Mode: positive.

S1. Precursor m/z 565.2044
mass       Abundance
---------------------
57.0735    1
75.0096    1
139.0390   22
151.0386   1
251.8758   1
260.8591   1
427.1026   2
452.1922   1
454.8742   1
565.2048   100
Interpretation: Tentative composition C29H34NaO10+. CE 27.5.
Peaks:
  139.0390: C7H7O3+
  151.0386: C8H7O3+
  427.1026: C22H19O9+
  565.2048: precursor

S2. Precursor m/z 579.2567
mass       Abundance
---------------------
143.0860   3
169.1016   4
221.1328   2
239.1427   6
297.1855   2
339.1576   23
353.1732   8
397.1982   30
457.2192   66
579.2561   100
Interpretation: C31H40NaO9+; most likely C31H40O9 as [M+Na]+. No structure assigned. CE 27.5.
Peaks:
  143.0860: C11H11+
  169.1016: C13H13+
  239.1427: C17H19O+
  339.1576: C19H24NaO4+
  353.1732: C20H26NaO4+
  397.1982: C22H30NaO5+
  457.2192: C24H34NaO7+
  579.2561: precursor

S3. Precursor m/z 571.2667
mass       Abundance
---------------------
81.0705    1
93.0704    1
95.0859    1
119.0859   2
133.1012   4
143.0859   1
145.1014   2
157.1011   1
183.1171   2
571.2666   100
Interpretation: By mass alone: 157.1011 C12H13+, 145.1014 C11H13+, 143.0859 C11H11+, 133.1012 C10H13+, 119.0859 C9H11+, 95.0859 C7H11+, 93.0704 C7H9+. Candidate ion formulas, none certain: C33H40NaO7+ (score 0.26, explains 83%). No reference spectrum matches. CE 27.5.

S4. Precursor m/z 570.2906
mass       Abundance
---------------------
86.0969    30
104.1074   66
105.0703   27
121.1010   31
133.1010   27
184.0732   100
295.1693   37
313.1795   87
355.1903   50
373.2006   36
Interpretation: By mass alone: 133.1010 C10H13+, 121.1010 C9H13+, 105.0703 C8H9+, 104.1074 C5H14NO+, 86.0969 C5H12N+. Often a marker: 104.1074 (choline); isomers are possible. No confident formula. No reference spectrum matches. CE 27.5.

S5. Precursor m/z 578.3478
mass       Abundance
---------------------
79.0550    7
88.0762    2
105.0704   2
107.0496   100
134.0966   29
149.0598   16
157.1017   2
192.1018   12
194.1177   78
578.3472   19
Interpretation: Candidate ion formulas, none certain: C35H48NO6+ (score 0.80, explains 89%). If C35H48NO6+: main product ions: 194.1177 C11H16NO2+, 192.1018 C11H14NO2+, 149.0598 C9H9O2+, 134.0966 C9H12N+, 107.0496 C7H7O+, 79.0550 C6H7+. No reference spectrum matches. CE 27.5.

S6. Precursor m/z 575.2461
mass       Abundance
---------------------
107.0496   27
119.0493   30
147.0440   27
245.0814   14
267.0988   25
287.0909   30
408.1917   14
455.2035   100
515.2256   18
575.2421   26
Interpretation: C28H40NaO11+; most likely C28H40O11 as [M+Na]+. No structure assigned. CE 27.5.
Peaks:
  107.0496: C7H7O+
  119.0493: C8H7O+
  147.0440: C9H7O2+
  245.0814: C14H13O4+
  267.0988: C15H16NaO3+
  287.0909: C16H15O5+
  408.1917: C23H29NaO5+•
  455.2035: C24H32NaO7+
  515.2256: C26H36NaO9+
  575.2421: precursor

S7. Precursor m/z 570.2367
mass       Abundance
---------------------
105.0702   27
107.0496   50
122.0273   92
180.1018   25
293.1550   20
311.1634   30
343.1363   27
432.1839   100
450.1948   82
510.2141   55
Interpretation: By mass alone: 107.0496 C7H7O+, 105.0702 C8H9+. No confident formula. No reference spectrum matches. CE 27.5.

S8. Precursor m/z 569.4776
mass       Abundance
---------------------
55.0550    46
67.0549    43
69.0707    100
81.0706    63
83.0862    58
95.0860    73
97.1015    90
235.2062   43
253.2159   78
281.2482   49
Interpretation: Tentative composition C34H65O6+. CE 27.5.
Peaks:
  55.0550: C4H7+
  67.0549: C5H7+
  69.0707: C5H9+
  81.0706: C6H9+
  83.0862: C6H11+
  95.0860: C7H11+
  97.1015: C7H13+
  235.2062: C16H27O+
  253.2159: C16H29O2+
  281.2482: C18H33O2+

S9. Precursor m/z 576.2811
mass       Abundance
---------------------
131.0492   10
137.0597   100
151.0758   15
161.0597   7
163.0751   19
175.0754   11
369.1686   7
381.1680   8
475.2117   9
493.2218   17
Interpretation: [M+NH4]+ of C30H38O10; a weak lead is COc1cc(CC(CO)C(CO)Cc2ccc(OC(CO)C(O)c3ccc(O)c(OC)c3)c(OC)c2)ccc1O or something close to it. CE 27.5.
Candidates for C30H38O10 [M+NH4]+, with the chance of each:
  0.33 COc1cc(CC(CO)C(CO)Cc2ccc(OC(CO)C(O)c3ccc(O)c(OC)c3)c(OC)c2)ccc1O
  0.67 other
Peaks:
  131.0492: C9H7O+
  137.0597: C8H9O2+
  151.0758: C9H11O2+
  161.0597: C10H9O2+
  163.0751: C10H11O2+
  175.0754: C11H11O2+
  475.2117: C29H31O6+
  493.2218: C29H33O7+

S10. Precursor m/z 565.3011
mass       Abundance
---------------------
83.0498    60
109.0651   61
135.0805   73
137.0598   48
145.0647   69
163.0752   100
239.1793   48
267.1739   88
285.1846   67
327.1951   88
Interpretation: C30H45O10+; most likely C30H44O10 as [M+H]+. No structure assigned. CE 27.5.
Peaks:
  83.0498: C5H7O+
  109.0651: C7H9O+
  135.0805: C9H11O+
  137.0598: C8H9O2+
  145.0647: C10H9O+
  163.0752: C10H11O2+
  239.1793: C18H23+
  267.1739: C19H23O+
  285.1846: C19H25O2+
  327.1951: C21H27O3+

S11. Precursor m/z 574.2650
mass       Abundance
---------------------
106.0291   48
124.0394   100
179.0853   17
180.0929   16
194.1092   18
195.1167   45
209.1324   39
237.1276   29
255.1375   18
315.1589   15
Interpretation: C30H40NO10+; most likely C30H39NO10 as [M+H]+. No structure assigned. CE 27.5.
Peaks:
  106.0291: C6H4NO+
  124.0394: C6H6NO2+
  179.0853: C14H11+
  180.0929: C14H12+•
  194.1092: C15H14+•
  195.1167: C15H15+
  209.1324: C16H17+
  237.1276: C17H17O+
  255.1375: C17H19O2+
  315.1589: C19H23O4+

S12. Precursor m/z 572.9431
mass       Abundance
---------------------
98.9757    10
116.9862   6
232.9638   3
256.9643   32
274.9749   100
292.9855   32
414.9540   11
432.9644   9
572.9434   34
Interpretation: Reads as inorganic or metal-containing ion. CE 27.5.

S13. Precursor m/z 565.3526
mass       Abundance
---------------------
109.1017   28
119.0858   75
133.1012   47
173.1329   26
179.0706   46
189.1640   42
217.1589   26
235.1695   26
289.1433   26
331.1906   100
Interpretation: Candidate ion formulas, none certain: C35H49O6+ (score 0.82, explains 93%). If C35H49O6+: main product ions: 331.1906 C20H27O4+, 289.1433 C17H21O4+, 235.1695 C15H23O2+, 217.1589 C15H21O+, 189.1640 C14H21+, 179.0706 C10H11O3+, 173.1329 C13H17+, 133.1012 C10H13+, 119.0858 C9H11+, 109.1017 C8H13+. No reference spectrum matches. CE 27.5.

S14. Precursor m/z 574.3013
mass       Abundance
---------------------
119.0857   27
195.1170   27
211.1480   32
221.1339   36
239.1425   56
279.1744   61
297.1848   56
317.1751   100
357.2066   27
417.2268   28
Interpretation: Tentative composition C31H44NO9+. CE 27.5.
Candidates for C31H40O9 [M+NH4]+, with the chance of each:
  0.20 Brevifoliol, C=C1C(O)CC(OC(C)=O)C2(C)C1CC1(C(C)(C)O)CC(O)C(C)=C1C(OC(=O)c1ccccc1)C2OC(C)=O
  0.06 C=C1C(O)CC(OC(C)=O)C2(C)C1CC1C(=C(C)C(O)C1C(C)(C)O)C(OC(=O)c1ccccc1)C2OC(C)=O
  0.74 other
Peaks:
  119.0857: C9H11+
  195.1170: C15H15+
  211.1480: C16H19+
  239.1425: C17H19O+
  279.1744: C20H23O+
  297.1848: C20H25O2+
  317.1751: C19H25O4+
  357.2066: C22H29O4+
  417.2268: C24H33O6+

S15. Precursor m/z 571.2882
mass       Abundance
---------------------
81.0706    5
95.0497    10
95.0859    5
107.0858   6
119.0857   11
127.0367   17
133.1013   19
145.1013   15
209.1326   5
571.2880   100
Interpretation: Tentative composition C30H44NaO9+. CE 27.5.
Peaks:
  81.0706: C6H9+
  95.0497: C6H7O+
  95.0859: C7H11+
  107.0858: C8H11+
  119.0857: C9H11+
  127.0367: C4H8NaO3+
  133.1013: C10H13+
  145.1013: C11H13+
  209.1326: C16H17+
  571.2880: precursor

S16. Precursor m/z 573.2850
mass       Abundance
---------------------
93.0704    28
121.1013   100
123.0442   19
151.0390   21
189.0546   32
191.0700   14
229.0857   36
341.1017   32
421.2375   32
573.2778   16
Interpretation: Candidate ion formulas, none certain: C35H41O7+ (score 0.80, explains 100%). If C35H41O7+: fragment formulas: 421.2375 C27H33O4+, 341.1017 C19H17O6+, 229.0857 C14H13O3+, 191.0700 C11H11O3+, 189.0546 C11H9O3+, 151.0390 C8H7O3+, 123.0442 C7H7O2+, 121.1013 C9H13+, 93.0704 C7H9+. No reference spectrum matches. CE 27.5.

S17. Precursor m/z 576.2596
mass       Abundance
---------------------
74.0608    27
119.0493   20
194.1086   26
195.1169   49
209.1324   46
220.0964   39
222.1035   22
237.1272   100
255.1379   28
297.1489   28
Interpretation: Candidate ion formulas, none certain: C33H38NO8+ (score 0.66, explains 94%). If C33H38NO8+: assigned ions: 297.1489 C19H21O3+, 255.1379 C17H19O2+, 237.1272 C17H17O+, 220.0964 C12H14NO3+, 209.1324 C16H17+, 195.1169 C15H15+, 119.0493 C8H7O+, 74.0608 C3H8NO+. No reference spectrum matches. CE 27.5.

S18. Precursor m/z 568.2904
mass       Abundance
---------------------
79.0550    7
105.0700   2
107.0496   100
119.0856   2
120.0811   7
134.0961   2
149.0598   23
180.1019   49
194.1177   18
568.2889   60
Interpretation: Candidate ion formulas, none certain: C32H42NO8+ (score 0.85, explains 88%). If C32H42NO8+: main product ions: 194.1177 C11H16NO2+, 180.1019 C10H14NO2+, 149.0598 C9H9O2+, 120.0811 C8H10N+, 107.0496 C7H7O+, 79.0550 C6H7+. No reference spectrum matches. CE 27.5.

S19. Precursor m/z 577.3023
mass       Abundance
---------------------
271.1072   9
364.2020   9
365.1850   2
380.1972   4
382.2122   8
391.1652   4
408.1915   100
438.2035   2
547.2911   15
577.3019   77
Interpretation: Losses from the precursor: CH2O to 547.2911. Candidate ion formulas, none certain: C32H41N4O6+ (score 0.12, explains 89%). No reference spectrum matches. CE 27.5.

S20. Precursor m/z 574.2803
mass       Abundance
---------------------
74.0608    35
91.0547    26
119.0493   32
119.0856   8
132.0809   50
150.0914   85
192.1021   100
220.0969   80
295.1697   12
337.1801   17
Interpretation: Candidate ion formulas, none certain: C34H40NO7+ (score 0.66, explains 88%). If C34H40NO7+: main product ions: 337.1801 C22H25O3+, 295.1697 C20H23O2+, 220.0969 C12H14NO3+, 192.1021 C11H14NO2+, 150.0914 C9H12NO+, 132.0809 C9H10N+, 119.0856 C9H11+, 119.0493 C8H7O+, 91.0547 C7H7+, 74.0608 C3H8NO+. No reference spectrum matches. CE 27.5.

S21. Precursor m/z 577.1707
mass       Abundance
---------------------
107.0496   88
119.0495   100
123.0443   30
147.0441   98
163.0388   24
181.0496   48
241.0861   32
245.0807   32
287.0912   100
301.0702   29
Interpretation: C31H29O11+; most likely C31H28O11 as [M+H]+. No structure assigned. CE 27.5.
Peaks:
  107.0496: C7H7O+
  119.0495: C8H7O+
  123.0443: C7H7O2+
  147.0441: C9H7O2+
  163.0388: C9H7O3+
  181.0496: C9H9O4+
  241.0861: C15H13O3+
  245.0807: C14H13O4+
  287.0912: C16H15O5+
  301.0702: C16H13O6+

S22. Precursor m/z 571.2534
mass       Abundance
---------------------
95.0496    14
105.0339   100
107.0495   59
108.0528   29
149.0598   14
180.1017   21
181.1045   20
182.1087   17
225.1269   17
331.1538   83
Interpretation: C31H39O10+; most likely C31H38O10 as [M+H]+. No structure assigned. CE 27.5.
Candidates, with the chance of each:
  0.08 CC(=O)OC1CC2(O)C(OC(=O)c3ccccc3)C3C4(OC(C)=O)COC4CC(O)C3(C)C(O)C(O)C(=C1C)C2(C)C as [M+H-H2O]+
  0.07 9-Dihydrobaccatin III, CC(=O)OC1C2=C(C)C(O)CC(O)(C(OC(=O)c3ccccc3)C3C4(OC(C)=O)COC4CC(O)C3(C)C1O)C2(C)C as [M+H-H2O]+
  0.06 CC(=O)OC1C(=O)C2(C)C(O)CC3OCC3(OC(C)=O)C2C(OC(=O)c2ccccc2)C2(O)CCC(C)=C1C2(C)C as [M+H]+
  0.79 other
Peaks:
  95.0496: C6H7O+
  105.0339: C7H5O+
  107.0495: C7H7O+
  149.0598: C9H9O2+
  182.1087: C14H14+•
  225.1269: C16H17O+
  331.1538: C19H23O5+

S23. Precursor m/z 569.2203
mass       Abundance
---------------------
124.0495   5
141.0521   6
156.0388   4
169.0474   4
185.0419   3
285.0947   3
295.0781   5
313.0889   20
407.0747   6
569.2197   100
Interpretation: Tentative composition C25H38NaO13+. CE 27.5.
Peaks:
  141.0521: C5H10NaO3+
  169.0474: C6H10NaO4+
  185.0419: C6H10NaO5+
  285.0947: C11H18NaO7+
  295.0781: C12H16NaO7+
  313.0889: C12H18NaO8+
  569.2197: precursor

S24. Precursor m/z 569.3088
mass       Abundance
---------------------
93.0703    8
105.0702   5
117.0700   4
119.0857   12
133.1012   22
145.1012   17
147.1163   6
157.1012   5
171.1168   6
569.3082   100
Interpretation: Tentative composition C31H46NaO8+. CE 27.5.
Peaks:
  93.0703: C7H9+
  105.0702: C8H9+
  117.0700: C9H9+
  119.0857: C9H11+
  133.1012: C10H13+
  145.1012: C11H13+
  147.1163: C11H15+
  157.1012: C12H13+
  171.1168: C13H15+
  569.3082: precursor

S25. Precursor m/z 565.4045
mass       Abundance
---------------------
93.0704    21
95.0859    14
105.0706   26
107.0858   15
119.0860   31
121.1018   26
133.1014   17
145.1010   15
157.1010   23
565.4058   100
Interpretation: [M+H]+ of C40H52O2; a weak lead is CC(C#CC1=C(C)CC(O)CC1(C)C)=CC=CC(C)=CC=CC=C(C)C=CC=C(C)C#CC1C(C)=CC(O)CC1(C)C or something close to it. CE 27.5.
Candidates, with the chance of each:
  0.05 violaxanthin, CC(C=CC=C(C)C=CC12OC1(C)CC(O)CC2(C)C)=CC=CC=C(C)C=CC=C(C)C=CC12OC1(C)CC(O)CC2(C)C as [M+H-2H2O]+
  0.05 CC(C#CC1=C(C)CC(O)CC1(C)C)=CC=CC(C)=CC=CC=C(C)C=CC=C(C)C#CC1C(C)=CC(O)CC1(C)C as [M+H]+
  0.90 other
Peaks:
  93.0704: C7H9+
  95.0859: C7H11+
  105.0706: C8H9+
  107.0858: C8H11+
  119.0860: C9H11+
  121.1018: C9H13+
  133.1014: C10H13+
  145.1010: C11H13+
  157.1010: C12H13+
  565.4058: precursor

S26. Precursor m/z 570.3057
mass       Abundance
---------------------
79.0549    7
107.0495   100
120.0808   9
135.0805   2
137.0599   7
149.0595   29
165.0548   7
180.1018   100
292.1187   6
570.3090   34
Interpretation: Candidate ion formulas, none certain: C32H44NO8+ (score 0.69, explains 82%). If C32H44NO8+: fragment formulas: 292.1187 C15H18NO5+, 180.1018 C10H14NO2+, 165.0548 C9H9O3+, 149.0595 C9H9O2+, 137.0599 C8H9O2+, 107.0495 C7H7O+, 79.0549 C6H7+. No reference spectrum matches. CE 27.5.

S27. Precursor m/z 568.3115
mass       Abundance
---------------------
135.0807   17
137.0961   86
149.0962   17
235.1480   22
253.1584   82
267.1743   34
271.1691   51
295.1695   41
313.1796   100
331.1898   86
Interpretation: C29H46NO10+; most likely C29H42O10 as [M+NH4]+. No structure assigned. CE 27.5.
Peaks:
  135.0807: C9H11O+
  137.0961: C9H13O+
  149.0962: C10H13O+
  235.1480: C18H19+
  253.1584: C18H21O+
  267.1743: C19H23O+
  271.1691: C18H23O2+
  295.1695: C20H23O2+
  313.1796: C20H25O3+
  331.1898: C20H27O4+

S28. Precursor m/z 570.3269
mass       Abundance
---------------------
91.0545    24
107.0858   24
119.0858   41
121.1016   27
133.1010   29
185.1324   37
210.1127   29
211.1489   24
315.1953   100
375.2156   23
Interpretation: Tentative composition C29H48NO10+. CE 27.5.
Peaks:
  91.0545: C7H7+
  107.0858: C8H11+
  119.0858: C9H11+
  121.1016: C9H13+
  133.1010: C10H13+
  185.1324: C14H17+
  210.1127: C11H16NO3+
  211.1489: C16H19+
  315.1953: C20H27O3+

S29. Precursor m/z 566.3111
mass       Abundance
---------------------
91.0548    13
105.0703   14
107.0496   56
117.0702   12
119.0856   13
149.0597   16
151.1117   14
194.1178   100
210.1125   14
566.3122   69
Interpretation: Tentative composition C33H44NO7+. CE 27.5.
Candidates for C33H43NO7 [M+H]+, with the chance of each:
  0.14 Pyrrospirone N, COC12Cc3ccc(cc3)OC3C(C4C(=O)C(CC(O)C4(C)C=O)(C1)C(=O)N2)C(C(C)=O)C1(C)CC(C)CC(C)C31
  0.86 other
Peaks:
  91.0548: C7H7+
  105.0703: C8H9+
  107.0496: C7H7O+
  117.0702: C9H9+
  119.0856: C9H11+
  149.0597: C9H9O2+
  151.1117: C10H15O+
  194.1178: C11H16NO2+
  210.1125: C11H16NO3+
  566.3122: precursor

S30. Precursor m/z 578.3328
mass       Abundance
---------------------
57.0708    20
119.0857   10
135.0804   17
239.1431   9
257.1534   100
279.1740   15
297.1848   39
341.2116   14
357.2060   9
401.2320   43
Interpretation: Tentative composition C31H48NO9+. CE 27.5.
Peaks:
  57.0708: C4H9+
  119.0857: C9H11+
  135.0804: C9H11O+
  239.1431: C17H19O+
  257.1534: C17H21O2+
  279.1740: C20H23O+
  297.1848: C20H25O2+
  341.2116: C22H29O3+
  357.2060: C22H29O4+
  401.2320: C24H33O5+

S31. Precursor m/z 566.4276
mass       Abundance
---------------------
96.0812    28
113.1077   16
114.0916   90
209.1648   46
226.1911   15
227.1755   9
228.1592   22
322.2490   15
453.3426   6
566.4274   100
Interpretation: Candidate ion formulas, none certain: C30H56N5O5+ (score 0.83, explains 93%). Top candidate: [M+H]+ of C30H55N5O5. If C30H56N5O5+: fragment formulas: 453.3426 C24H45N4O4+, 322.2490 C18H32N3O2+, 228.1592 C12H22NO3+, 227.1755 C12H23N2O2+, 226.1911 C12H24N3O+, 209.1648 C12H21N2O+, 114.0916 C6H12NO+, 113.1077 C6H13N2+, 96.0812 C6H10N+. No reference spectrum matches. CE 27.5.

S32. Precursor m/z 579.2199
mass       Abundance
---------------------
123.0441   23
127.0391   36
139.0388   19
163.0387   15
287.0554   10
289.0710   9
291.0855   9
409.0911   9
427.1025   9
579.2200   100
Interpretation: Tentative composition C30H36NaO10+. CE 27.5.
Peaks:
  123.0441: C7H7O2+
  127.0391: C6H7O3+
  139.0388: C7H7O3+
  163.0387: C9H7O3+
  287.0554: C15H11O6+
  289.0710: C15H13O6+
  409.0911: C22H17O8+
  427.1025: C22H19O9+
  579.2200: precursor

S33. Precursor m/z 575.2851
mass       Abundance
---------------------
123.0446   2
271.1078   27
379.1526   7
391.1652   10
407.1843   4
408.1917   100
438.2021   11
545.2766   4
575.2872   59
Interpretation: C32H39N4O6+; most likely C32H38N4O6 as [M+H]+. No structure assigned. CE 27.5.
Peaks:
  271.1078: C15H15N2O3+
  391.1652: C23H23N2O4+
  408.1917: C23H26N3O4+
  438.2021: C24H28N3O5+
  575.2872: precursor

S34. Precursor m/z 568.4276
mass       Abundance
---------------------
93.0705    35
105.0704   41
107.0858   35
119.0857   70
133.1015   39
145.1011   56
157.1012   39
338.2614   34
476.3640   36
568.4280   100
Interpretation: By mass alone: 157.1012 C12H13+, 145.1011 C11H13+, 133.1015 C10H13+, 119.0857 C9H11+, 107.0858 C8H11+, 105.0704 C8H9+. Candidate ion formulas, none certain: C36H59NO2P+ (score 0.11, explains 96%). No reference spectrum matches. CE 27.5.

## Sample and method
Organism listed for the study: Taxus wallichiana var. chinensis
Acquired on: Q Exactive
Project: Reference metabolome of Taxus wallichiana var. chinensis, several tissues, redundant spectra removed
